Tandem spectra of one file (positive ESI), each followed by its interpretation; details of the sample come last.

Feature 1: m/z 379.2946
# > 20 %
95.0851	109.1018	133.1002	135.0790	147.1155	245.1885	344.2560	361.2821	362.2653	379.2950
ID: Tentative composition C22H39N2O3+. A better scan would help confirm this. RT 289 s.

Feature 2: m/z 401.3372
# > 20 %
267.2299	348.2904 [C22H38NO2+]	349.2874	365.3166 [C22H41N2O2+]	366.2981 [C22H40NO3+]	383.3241	384.3111 [C22H42NO4+]	401.3354 [C22H45N2O4+ precursor]
# 5–20 %
95.0857 [C7H11+]	109.1009 [C8H13+]
ID: Ion C22H45N2O4+, likely [M+H]+ of C22H44N2O4; structure open. Estimated probability 0.87. RT 275 s.

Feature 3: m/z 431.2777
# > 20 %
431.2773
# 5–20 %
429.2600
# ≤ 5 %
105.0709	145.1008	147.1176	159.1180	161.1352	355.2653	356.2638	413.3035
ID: Tentative composition C24H40NaO5+. RT 314 s.

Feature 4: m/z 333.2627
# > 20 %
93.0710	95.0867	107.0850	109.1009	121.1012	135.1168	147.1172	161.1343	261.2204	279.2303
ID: Ion C18H37O5+, likely [M+H]+ of C18H36O5; structure open. RT 282 s.

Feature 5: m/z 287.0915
# > 20 %
147.0437 [C9H7O2+]	167.0344 [C8H7O4+]
# 5–20 %
111.0435 [C6H7O2+]	119.0498 [C8H7O+]	148.0477	168.0372	287.0890 [C16H15O5+ precursor]
# ≤ 5 %
169.0402	185.0863	269.0804 [C16H13O4+]
ID: [M+H]+ of C16H14O5; best candidate, uncertain: Sakuranetin, COc1cc(O)c2c(c1)OC(c1ccc(O)cc1)CC2=O. Estimated probability 0.53. RT 317 s.
Ranked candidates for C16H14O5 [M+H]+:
Sakuranetin, COc1cc(O)c2c(c1)OC(c1ccc(O)cc1)CC2=O, p=53%
none of these, p=47%

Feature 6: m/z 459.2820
# > 20 %
459.2823 [C24H40N2NaO5+ precursor]
# 5–20 %
169.0952 [C6H14N2NaO2+]	251.1007 [C10H16N2NaO4+]	335.1872
# ≤ 5 %
133.0983	149.0954 [C10H13O+]	185.1320 [C14H17+]	206.1175 [C12H16NO2+]	211.1465	353.2025
ID: Tentative composition C24H40N2NaO5+. This ion alone may not settle the call. Estimated probability 0.73. RT 323 s.

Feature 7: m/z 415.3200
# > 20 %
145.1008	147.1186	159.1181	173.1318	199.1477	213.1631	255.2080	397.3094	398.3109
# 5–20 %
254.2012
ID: Composition C27H43O3+; not identified further. A better scan would help confirm this. RT 320 s.

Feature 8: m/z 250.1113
# > 20 %
134.0459 [C5H4N5+]	182.0490 [C6H8N5S+]
# 5–20 %
115.9587	135.0492	165.0229 [C6H5N4S+]	183.0506	194.0482
# ≤ 5 %
105.0704 [C8H9+]	150.0002	234.9528
ID: Ion C11H16N5S+, likely [M+H]+ of C11H15N5S; structure open. A better scan would help confirm this. Estimated probability 0.71. RT 270 s.
Ranked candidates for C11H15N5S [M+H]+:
N-(3-methylbut-2-enyl)-2-methylsulfanyl-7H-purin-6-amine, CSc1nc(NCC=C(C)C)c2[nH]cnc2n1, p=25%
N-(3-methylbut-3-enyl)-2-methylsulfanyl-7H-purin-6-amine, C=C(C)CCNc1nc(SC)nc2nc[nH]c12, p=3%
none of these, p=72%

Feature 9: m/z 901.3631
# > 20 %
901.3641 [C48H54N4NaO12+ precursor]
# ≤ 5 %
129.1028 [C6H13N2O+]	167.0656 [C4H11N2O5+]	177.0553 [C10H9O3+]	263.1416	285.1227 [C16H17N2O3+]	381.2323	381.3108	898.3515	899.3481
ID: Tentative composition C48H54N4NaO12+. This ion alone may not settle the call. Estimated probability 0.72. RT 268 s.

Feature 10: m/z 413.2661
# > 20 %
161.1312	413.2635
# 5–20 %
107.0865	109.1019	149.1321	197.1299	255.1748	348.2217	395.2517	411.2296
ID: Tentative composition C24H38NaO4+. RT 279 s.

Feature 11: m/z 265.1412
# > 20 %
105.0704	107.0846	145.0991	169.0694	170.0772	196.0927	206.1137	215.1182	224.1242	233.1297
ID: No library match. No formula scored well. RT 318 s.

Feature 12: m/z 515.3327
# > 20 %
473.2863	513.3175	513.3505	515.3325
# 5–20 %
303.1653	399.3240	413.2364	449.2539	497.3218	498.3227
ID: Tentative composition C26H47N2O8+. A better scan would help confirm this. RT 322 s.

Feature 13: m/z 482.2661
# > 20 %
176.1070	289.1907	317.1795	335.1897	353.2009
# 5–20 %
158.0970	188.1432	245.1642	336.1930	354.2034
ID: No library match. No formula scored well. Fragments with one fitting formula: 158.0970 C11H12N+. RT 311 s.

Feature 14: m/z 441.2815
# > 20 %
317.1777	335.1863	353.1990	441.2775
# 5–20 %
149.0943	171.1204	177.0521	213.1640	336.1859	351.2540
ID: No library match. No formula scored well. RT 320 s.

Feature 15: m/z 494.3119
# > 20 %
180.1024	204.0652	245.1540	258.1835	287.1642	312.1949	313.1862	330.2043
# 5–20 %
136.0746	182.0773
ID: Tentative composition C27H44NO7+. A better scan would help confirm this. RT 275 s.

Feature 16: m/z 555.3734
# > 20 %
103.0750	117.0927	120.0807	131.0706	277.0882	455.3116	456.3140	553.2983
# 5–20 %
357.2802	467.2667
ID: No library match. No formula scored well. Fragments with one fitting formula: 131.0706 C6H11O3+, 120.0807 C8H10N+. RT 321 s.

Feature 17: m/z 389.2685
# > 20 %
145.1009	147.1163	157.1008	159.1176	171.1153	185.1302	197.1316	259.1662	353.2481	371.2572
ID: Composition C24H37O4+; not identified further. RT 273 s.

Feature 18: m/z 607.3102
# > 20 %
180.1024 [C10H14NO2+]	303.1689 [C17H23N2O3+]
# 5–20 %
124.0762 [C7H10NO+]	164.0704 [C9H10NO2+]	181.1037	287.1366	304.1714	358.1882	482.2294	563.2487 [C30H35N4O7+]
ID: Ion C33H43N4O7+, likely [M+H]+ of C33H42N4O7; structure open. Estimated probability 0.84. RT 271 s.

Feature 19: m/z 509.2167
# > 20 %
184.0732 [C9H12O4+•]	411.2493 [C24H36NaO4+]	412.2533	429.2601 [C24H38NaO5+]
# 5–20 %
124.9991	163.0731 [C8H12NaO2+]	251.1847 [C12H27O5+]	349.1706	413.2595	430.2617
ID: Ion C24H38NaO8S+, likely [M+Na]+ of C24H38O8S; structure open. Likely class: Steroids and steroid derivatives. Estimated probability 0.80. RT 274 s.

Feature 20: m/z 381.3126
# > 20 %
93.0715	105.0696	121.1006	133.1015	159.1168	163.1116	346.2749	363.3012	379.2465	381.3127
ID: Tentative composition C22H41N2O3+. A better scan would help confirm this. RT 305 s.

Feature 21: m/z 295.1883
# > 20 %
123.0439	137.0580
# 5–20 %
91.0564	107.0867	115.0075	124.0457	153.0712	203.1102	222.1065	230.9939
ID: Tentative composition C17H27O4+. A better scan would help confirm this. Much of the strong signal is not assigned to this ion. RT 323 s.

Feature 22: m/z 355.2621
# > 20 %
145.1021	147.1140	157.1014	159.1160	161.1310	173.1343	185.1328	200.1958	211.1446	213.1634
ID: Composition C24H35O2+; not identified further. RT 280 s.

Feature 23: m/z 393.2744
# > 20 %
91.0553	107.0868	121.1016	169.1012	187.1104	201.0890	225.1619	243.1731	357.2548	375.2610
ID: Tentative composition C22H37N2O4+. A better scan would help confirm this. RT 271 s.

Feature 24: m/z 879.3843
# > 20 %
177.0554 [C10H9O3+]	323.0897	439.1845 [C24H27N2O6+]	615.2320
# 5–20 %
178.0572	291.0668	324.0937	411.1922 [C23H27N2O5+]	440.1873	616.2379
ID: Tentative composition C48H55N4O12+. Estimated probability 0.74. RT 269 s.

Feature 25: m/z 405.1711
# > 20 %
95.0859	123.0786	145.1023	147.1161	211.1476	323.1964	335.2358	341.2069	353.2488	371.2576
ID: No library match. No formula scored well. Fragments with one fitting formula: 147.1161 C11H15+, 95.0859 C7H11+. RT 307 s.

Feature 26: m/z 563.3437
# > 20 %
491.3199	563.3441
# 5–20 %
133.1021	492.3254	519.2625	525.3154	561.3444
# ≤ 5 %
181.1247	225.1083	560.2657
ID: Tentative composition C27H48N4NaO7+. A better scan would help confirm this. RT 306 s.

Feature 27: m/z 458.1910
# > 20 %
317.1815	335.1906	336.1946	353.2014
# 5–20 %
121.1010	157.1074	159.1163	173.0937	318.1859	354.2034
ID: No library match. No formula scored well. Fragments with one fitting formula: 159.1163 C12H15+, 157.1074 C6H13N4O+, 121.1010 C9H13+. RT 307 s.

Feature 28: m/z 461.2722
# > 20 %
389.2496 [C18H38NaO7+]	461.2712
# 5–20 %
177.0536 [C10H9O3+]	387.2340 [C18H36NaO7+]	390.2528	459.2673
# ≤ 5 %
145.0311	159.1161 [C12H15+]	388.2345	391.2568
ID: Ion C21H42NaO9+, likely [M+Na]+ of C21H42O9; structure open. A better scan would help confirm this. Estimated probability 0.72. RT 287 s.
Ranked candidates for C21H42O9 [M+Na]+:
CC(O)COC(C)COC(C)COC(C)COC(C)COC(C)COCCC(=O)O, p=17%
CC(O)COC(C)COC(C)COC(C)COC(C)COC(C)COC(C)C(=O)O (in silico), p=8%
none of these, p=75%

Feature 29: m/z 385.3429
# > 20 %
350.3046 [C22H40NO2+]	351.3083	367.3318 [C22H43N2O2+]	383.2411
# 5–20 %
95.0854 [C7H11+]	107.0860 [C8H11+]	109.1008 [C8H13+]	135.1172 [C10H15+]	361.0577	368.3273
ID: Tentative composition C22H45N2O3+. Estimated probability 0.69. RT 315 s.

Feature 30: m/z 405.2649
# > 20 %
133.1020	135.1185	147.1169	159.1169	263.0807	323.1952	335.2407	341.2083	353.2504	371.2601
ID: Tentative composition C24H37O5+. A better scan would help confirm this. RT 310 s.

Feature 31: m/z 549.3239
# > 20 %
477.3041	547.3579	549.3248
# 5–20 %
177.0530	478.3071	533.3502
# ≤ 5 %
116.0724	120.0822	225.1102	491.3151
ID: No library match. No formula scored well. RT 288 s.

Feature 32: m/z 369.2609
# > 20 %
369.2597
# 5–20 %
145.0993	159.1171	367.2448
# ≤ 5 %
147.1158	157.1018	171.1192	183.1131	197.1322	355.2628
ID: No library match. No formula scored well. Fragments with one fitting formula: 159.1171 C12H15+, 157.1018 C12H13+. RT 324 s.

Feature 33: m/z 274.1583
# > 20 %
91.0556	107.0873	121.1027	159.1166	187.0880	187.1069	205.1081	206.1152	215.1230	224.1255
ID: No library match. No formula scored well. Fragments with one fitting formula: 159.1166 C12H15+. RT 300 s.

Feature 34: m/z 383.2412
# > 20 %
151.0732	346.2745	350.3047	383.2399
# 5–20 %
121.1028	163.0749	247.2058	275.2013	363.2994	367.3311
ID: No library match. No formula scored well. RT 317 s.

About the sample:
Organism or sample type: Mus musculus
Mass spectrometer: maXis
Study design: Fecal metabolomics of young male mice given human milk oligosaccharides or related oligosaccharides (2FL, 3SL, 6SL, GOS, pooled HMO) in drinking water. Feces were sampled before, during and after treatment to follow the metabolic effect over time.
Treatment stage: Post-treatment
Method: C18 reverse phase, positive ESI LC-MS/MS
Time: day after treatment: d12
Treatment: drinking water only (control)
Material: feces
